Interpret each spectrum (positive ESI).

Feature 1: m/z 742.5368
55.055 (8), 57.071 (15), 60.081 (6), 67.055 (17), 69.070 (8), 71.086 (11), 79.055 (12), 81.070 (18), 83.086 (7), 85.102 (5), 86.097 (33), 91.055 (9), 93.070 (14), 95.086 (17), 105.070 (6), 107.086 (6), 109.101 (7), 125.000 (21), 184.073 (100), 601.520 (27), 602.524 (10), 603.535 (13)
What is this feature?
Ion formula probably C39H78NNaO8P+. Another ion of the same compound would help confirm this. Eluted at 3.5 min.
Peak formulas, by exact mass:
- 603.535: C37H72NaO4+ (C2H6NO4P lost)
- 601.520: C37H70NaO4+ (C2H8NO4P lost)
- 109.101: C8H13+
- 107.086: C8H11+
- 105.070: C8H9+
- 95.086: C7H11+
- 93.070: C7H9+
- 91.055: C7H7+
- 86.097: C5H12N+
- 85.102: C6H13+
- 83.086: C6H11+
- 81.070: C6H9+
- 79.055: C6H7+
- 71.086: C5H11+
- 69.070: C5H9+
- 67.055: C5H7+
- 60.081: C3H10N+
- 57.071: C4H9+
- 55.055: C4H7+

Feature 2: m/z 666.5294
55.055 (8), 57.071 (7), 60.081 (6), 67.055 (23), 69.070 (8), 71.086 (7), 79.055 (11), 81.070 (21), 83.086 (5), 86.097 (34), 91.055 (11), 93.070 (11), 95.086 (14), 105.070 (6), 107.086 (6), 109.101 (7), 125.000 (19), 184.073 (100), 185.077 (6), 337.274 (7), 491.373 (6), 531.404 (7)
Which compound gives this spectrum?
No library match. No confident formula. By mass alone: 109.101 C8H13+, 107.086 C8H11+, 105.070 C8H9+, 95.086 C7H11+, 93.070 C7H9+, 91.055 C7H7+, 86.097 C5H12N+, 83.086 C6H11+, 81.070 C6H9+, 79.055 C6H7+, 71.086 C5H11+, 69.070 C5H9+, 67.055 C5H7+, 60.081 C3H10N+, 57.071 C4H9+, 55.055 C4H7+. Eluted at 3.5 min.

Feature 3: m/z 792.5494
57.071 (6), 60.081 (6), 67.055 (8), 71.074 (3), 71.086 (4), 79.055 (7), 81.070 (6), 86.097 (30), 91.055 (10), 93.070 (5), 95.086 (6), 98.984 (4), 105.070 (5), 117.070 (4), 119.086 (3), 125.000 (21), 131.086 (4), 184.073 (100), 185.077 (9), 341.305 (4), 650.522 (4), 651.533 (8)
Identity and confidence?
Ion formula probably C45H79NO8P+. Likely class: Glycerophospholipids. Eluted at 3.5 min.
Peak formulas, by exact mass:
- 184.073: C5H15NO4P+
- 125.000: C2H6O4P+
- 117.070: C9H9+
- 105.070: C8H9+
- 95.086: C7H11+
- 93.070: C7H9+
- 91.055: C7H7+
- 86.097: C5H12N+
- 81.070: C6H9+
- 79.055: C6H7+
- 67.055: C5H7+
- 60.081: C3H10N+
- 57.071: C4H9+

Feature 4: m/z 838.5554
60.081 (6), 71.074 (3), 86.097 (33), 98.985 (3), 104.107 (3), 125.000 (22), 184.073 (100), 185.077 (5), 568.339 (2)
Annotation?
Ion formula probably C44H82NNaO10P+. Another ion of the same compound would help confirm this. Eluted at 3.5 min.
Peak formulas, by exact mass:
- 86.097: C5H12N+
- 60.081: C3H10N+

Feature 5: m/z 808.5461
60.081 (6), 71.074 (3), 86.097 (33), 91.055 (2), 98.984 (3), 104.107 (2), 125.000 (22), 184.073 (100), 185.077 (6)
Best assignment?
Ion formula probably C45H79NO9P+. Eluted at 3.5 min.
Peak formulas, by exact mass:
- 184.073: C5H15NO4P+
- 125.000: C2H6O4P+
- 86.097: C5H12N+
- 60.081: C3H10N+

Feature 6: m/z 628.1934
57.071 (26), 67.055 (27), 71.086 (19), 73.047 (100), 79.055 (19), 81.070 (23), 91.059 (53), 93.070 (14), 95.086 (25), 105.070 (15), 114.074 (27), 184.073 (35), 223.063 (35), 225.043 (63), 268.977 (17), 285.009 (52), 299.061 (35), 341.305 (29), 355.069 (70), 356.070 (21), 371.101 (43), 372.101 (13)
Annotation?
Reads as siloxane background ion. Eluted at 3.6 min.

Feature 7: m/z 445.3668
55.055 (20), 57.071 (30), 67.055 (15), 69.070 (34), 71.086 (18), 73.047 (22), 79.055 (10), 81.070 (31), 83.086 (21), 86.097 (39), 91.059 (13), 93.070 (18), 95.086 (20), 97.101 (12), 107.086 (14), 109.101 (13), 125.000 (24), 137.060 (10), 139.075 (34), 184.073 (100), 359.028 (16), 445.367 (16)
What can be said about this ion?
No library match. No confident formula. By mass alone: 109.101 C8H13+, 107.086 C8H11+, 97.101 C7H13+, 95.086 C7H11+, 93.070 C7H9+, 86.097 C5H12N+, 83.086 C6H11+, 81.070 C6H9+, 79.055 C6H7+, 71.086 C5H11+, 69.070 C5H9+, 67.055 C5H7+, 57.071 C4H9+, 55.055 C4H7+. Eluted at 3.6 min.

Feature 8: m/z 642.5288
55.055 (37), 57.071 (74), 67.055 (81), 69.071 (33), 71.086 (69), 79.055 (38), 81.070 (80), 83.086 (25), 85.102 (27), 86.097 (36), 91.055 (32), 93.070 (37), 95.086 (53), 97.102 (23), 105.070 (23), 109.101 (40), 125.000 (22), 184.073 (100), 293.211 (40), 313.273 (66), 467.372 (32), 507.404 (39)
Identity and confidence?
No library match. No confident formula. By mass alone: 109.101 C8H13+, 105.070 C8H9+, 97.102 C7H13+, 95.086 C7H11+, 93.070 C7H9+, 91.055 C7H7+, 86.097 C5H12N+, 85.102 C6H13+, 83.086 C6H11+, 81.070 C6H9+, 79.055 C6H7+, 71.086 C5H11+, 69.071 C5H9+, 67.055 C5H7+, 57.071 C4H9+, 55.055 C4H7+. Possible markers: 91.055 (benzyl or tropylium). Eluted at 3.6 min.

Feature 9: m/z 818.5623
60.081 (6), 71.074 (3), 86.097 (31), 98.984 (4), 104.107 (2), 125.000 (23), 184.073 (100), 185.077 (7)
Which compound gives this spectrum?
Ion formula probably C45H82NNaO8P+. Likely class: Glycerophospholipids. Another ion of the same compound would help confirm this. Eluted at 3.6 min.
Peak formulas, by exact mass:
- 86.097: C5H12N+
- 60.081: C3H10N+

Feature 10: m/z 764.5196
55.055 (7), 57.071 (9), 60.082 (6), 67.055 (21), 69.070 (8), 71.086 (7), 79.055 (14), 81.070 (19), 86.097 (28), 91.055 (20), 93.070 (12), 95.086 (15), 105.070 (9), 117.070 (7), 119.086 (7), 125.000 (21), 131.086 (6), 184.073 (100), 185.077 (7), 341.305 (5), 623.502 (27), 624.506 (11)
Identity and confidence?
Ion formula probably C43H75NO8P+. Likely class: Glycerophospholipids. Eluted at 3.6 min.
Peak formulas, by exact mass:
- 341.305: C21H41O3+
- 184.073: C5H15NO4P+
- 131.086: C10H11+
- 125.000: C2H6O4P+
- 119.086: C9H11+
- 117.070: C9H9+
- 105.070: C8H9+
- 95.086: C7H11+
- 93.070: C7H9+
- 91.055: C7H7+
- 86.097: C5H12N+
- 81.070: C6H9+
- 79.055: C6H7+
- 71.086: C5H11+
- 69.070: C5H9+
- 67.055: C5H7+
- 60.082: C3H10N+
- 57.071: C4H9+
- 55.055: C4H7+

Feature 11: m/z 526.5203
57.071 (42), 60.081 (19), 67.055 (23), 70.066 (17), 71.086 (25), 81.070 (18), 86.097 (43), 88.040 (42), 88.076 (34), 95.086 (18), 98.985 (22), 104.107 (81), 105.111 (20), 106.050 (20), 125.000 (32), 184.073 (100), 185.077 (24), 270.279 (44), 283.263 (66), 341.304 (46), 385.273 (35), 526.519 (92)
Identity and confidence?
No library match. No confident formula. By mass alone: 106.050 C3H8NO3+, 104.107 C5H14NO+, 95.086 C7H11+, 88.076 C4H10NO+, 88.040 C3H6NO2+, 86.097 C5H12N+, 81.070 C6H9+, 71.086 C5H11+, 70.066 C4H8N+, 67.055 C5H7+, 60.081 C3H10N+, 57.071 C4H9+. Possible markers: 104.107 (choline), 70.066 (proline immonium). Eluted at 3.6 min.

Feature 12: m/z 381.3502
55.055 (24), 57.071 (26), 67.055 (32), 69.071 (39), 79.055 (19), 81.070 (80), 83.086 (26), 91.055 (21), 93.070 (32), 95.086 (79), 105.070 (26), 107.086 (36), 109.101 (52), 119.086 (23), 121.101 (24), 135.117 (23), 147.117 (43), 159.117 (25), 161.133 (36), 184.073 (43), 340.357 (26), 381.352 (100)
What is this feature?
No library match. Formula candidates: C28H45+, score 0.63. If C28H45+: peaks explained: 161.133 C12H17+, 159.117 C12H15+, 147.117 C11H15+, 135.117 C10H15+, 121.101 C9H13+, 119.086 C9H11+, 109.101 C8H13+, 107.086 C8H11+, 105.070 C8H9+, 95.086 C7H11+, 93.070 C7H9+, 91.055 C7H7+, 83.086 C6H11+, 81.070 C6H9+, 79.055 C6H7+, 69.071 C5H9+, 67.055 C5H7+, 57.071 C4H9+, 55.055 C4H7+. Eluted at 3.6 min.

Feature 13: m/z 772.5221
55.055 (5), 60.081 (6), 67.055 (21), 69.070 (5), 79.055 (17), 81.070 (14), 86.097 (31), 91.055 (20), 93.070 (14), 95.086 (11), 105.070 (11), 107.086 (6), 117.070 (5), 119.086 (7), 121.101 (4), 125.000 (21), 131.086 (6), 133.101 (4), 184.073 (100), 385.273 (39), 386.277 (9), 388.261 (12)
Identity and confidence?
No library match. No confident formula. By mass alone: 131.086 C10H11+, 119.086 C9H11+, 117.070 C9H9+, 107.086 C8H11+, 105.070 C8H9+, 95.086 C7H11+, 93.070 C7H9+, 91.055 C7H7+, 86.097 C5H12N+, 81.070 C6H9+, 79.055 C6H7+, 67.055 C5H7+, 60.081 C3H10N+. Possible markers: 91.055 (benzyl or tropylium). Eluted at 3.6 min.

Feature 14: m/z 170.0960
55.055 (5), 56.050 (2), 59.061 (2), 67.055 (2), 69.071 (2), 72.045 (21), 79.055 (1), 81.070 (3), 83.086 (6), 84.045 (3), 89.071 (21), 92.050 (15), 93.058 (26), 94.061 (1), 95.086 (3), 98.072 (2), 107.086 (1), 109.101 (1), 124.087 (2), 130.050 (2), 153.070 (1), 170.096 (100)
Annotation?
Composition C12H12N+; not identified further. Eluted at 3.6 min.

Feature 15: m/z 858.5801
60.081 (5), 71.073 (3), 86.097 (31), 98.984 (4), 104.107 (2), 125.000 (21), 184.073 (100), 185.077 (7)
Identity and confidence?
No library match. No confident formula. By mass alone: 86.097 C5H12N+, 60.081 C3H10N+. Eluted at 3.6 min.

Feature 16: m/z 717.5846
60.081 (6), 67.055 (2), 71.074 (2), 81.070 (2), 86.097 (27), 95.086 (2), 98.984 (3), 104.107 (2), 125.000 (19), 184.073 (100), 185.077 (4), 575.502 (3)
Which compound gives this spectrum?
Tentatively the lipid SM 35:1;O2 (C40H82N2O6P, [M]+). Eluted at 3.6 min.
Peak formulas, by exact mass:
- 184.073: C5H15NO4P+
- 125.000: C2H6O4P+
- 86.097: C5H12N+
- 60.081: C3H10N+

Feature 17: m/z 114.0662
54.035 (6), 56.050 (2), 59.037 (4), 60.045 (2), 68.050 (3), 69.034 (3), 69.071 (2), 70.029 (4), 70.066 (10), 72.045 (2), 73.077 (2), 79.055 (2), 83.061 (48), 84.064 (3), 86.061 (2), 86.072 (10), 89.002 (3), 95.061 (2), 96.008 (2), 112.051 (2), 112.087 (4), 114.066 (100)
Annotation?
Likely formula C4H7N3O ([M+H]+, ion C4H8N3O+). Eluted at 3.6 min.

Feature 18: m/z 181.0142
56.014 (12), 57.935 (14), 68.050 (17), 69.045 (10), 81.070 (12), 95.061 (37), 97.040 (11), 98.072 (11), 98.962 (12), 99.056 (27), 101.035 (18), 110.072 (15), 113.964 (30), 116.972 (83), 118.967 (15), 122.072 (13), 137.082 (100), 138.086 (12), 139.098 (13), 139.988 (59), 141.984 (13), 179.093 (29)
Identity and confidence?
Reads as inorganic or metal-containing ion. A better scan would help confirm this. Eluted at 3.6 min.

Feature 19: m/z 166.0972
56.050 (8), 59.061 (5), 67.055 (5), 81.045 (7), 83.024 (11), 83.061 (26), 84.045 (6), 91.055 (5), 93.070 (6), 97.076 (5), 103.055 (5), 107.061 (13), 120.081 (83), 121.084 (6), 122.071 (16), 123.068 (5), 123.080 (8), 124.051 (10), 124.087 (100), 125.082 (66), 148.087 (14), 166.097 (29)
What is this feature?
Likely formula C8H11N3O ([M+H]+, ion C8H12N3O+). Eluted at 3.6 min.
Peak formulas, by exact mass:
- 166.097: C8H12N3O+ (precursor)
- 148.087: C8H10N3+ (H2O lost)
- 124.087: C6H10N3+ (C2H2O lost)
- 124.051: C5H6N3O+ (C3H6 lost)
- 122.071: C6H8N3+ (C2H4O lost)
- 107.061: C6H7N2+ (C2H5NO lost)
- 97.076: C5H9N2+ (C3H3NO lost)
- 93.070: C7H9+ (CH3N3O lost)
- 91.055: C7H7+ (CH5N3O lost)
- 84.045: C4H6NO+ (C4H6N2 lost)
- 83.061: C4H7N2+ (C4H5NO lost)
- 83.024: C3H3N2O+ (C5H9N lost)
- 81.045: C4H5N2+ (C4H7NO lost)
- 67.055: C5H7+ (C3H5N3O lost)
- 59.061: C2H7N2+ (C6H5NO lost)
- 56.050: C3H6N+ (C5H6N2O lost)
Ranked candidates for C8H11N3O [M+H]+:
- N-(4,6-dimethylpyrimidin-2-yl)acetamide, CC(=O)Nc1nc(C)cc(C)n1: 10%
- something else: 90%

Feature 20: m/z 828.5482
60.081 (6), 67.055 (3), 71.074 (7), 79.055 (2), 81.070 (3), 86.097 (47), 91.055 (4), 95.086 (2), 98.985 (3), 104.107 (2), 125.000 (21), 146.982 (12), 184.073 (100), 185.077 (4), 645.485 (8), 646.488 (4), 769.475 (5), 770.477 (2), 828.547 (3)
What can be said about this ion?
Ion formula probably C46H80NNaO8P+. Likely class: Glycerophospholipids. Eluted at 3.7 min.
Peak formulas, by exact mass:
- 828.547: C46H80NNaO8P+ (precursor)
- 146.982: C2H5NaO4P+
- 91.055: C7H7+
- 86.097: C5H12N+
- 60.081: C3H10N+

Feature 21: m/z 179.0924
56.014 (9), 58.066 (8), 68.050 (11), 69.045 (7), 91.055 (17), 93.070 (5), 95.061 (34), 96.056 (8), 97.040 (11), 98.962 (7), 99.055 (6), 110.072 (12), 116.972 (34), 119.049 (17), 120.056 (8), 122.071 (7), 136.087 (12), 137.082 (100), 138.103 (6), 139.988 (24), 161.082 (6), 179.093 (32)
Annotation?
Likely formula C8H10N4O ([M+H]+, ion C8H11N4O+). Eluted at 3.7 min.
Peak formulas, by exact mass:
- 179.093: C8H11N4O+ (precursor)
- 161.082: C8H9N4+ (H2O lost)
- 137.082: C6H9N4+ (C2H2O lost)
- 136.087: C7H10N3+ (HNCO lost)
- 122.071: C6H8N3+ (C2H3NO lost)
- 120.056: C6H6N3+ (C2H5NO lost)
- 110.072: C5H8N3+ (C3H3NO lost)
- 99.055: C4H7N2O+ (C4H4N2 lost)
- 97.040: C4H5N2O+ (C4H6N2 lost)
- 96.056: C4H6N3+ (C4H5NO lost)
- 95.061: C5H7N2+ (C3H4N2O lost)
- 69.045: C3H5N2+ (C5H6N2O lost)
- 68.050: C4H6N+ (C4H5N3O lost)
- 58.066: C3H8N+ (C5H3N3O lost)
- 56.014: C2H2NO+ (C6H9N3 lost)

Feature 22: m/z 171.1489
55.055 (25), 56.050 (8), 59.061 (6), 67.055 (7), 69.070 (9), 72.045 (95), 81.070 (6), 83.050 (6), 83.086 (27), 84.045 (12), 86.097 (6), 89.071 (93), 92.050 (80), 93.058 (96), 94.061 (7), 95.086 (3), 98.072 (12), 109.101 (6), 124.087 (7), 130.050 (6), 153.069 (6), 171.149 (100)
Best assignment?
Likely formula C9H18N2O ([M+H]+, ion C9H19N2O+). Eluted at 3.7 min.
Peak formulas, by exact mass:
- 171.149: C9H19N2O+ (precursor)
- 109.101: C8H13+ (CH6N2O lost)
- 93.058: C6H7N+•
- 92.050: C6H6N+ (C3H13NO lost)
- 89.071: C3H9N2O+ (C6H10 lost)
- 86.097: C5H12N+ (C4H7NO lost)
- 84.045: C4H6NO+ (C5H13N lost)
- 83.086: C6H11+ (C3H8N2O lost)
- 83.050: C5H7O+ (C4H12N2 lost)
- 81.070: C6H9+ (C3H10N2O lost)
- 72.045: C3H6NO+ (C6H13N lost)
- 69.070: C5H9+ (C4H10N2O lost)
- 67.055: C5H7+ (C4H12N2O lost)
- 59.061: C2H7N2+ (C7H12O lost)
- 56.050: C3H6N+ (C6H13NO lost)
- 55.055: C4H7+ (C5H12N2O lost)
Ranked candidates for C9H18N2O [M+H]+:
- 3-Cyclohexyl-1,1-dimethylurea, CN(C)C(=O)NC1CCCCC1: 36%
- something else: 64%

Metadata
Organism or sample type: Mus musculus
Instrument: Q Exactive
Preparation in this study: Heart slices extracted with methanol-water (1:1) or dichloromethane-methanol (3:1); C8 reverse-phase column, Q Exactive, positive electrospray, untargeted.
This injection: extract: methanol-water (1:1); latitude and longitude as deposited: 35.19 N, 97.44 W; material: heart slices; treatment: carnitine; method: C8 column, positive mode, Q Exactive
Title: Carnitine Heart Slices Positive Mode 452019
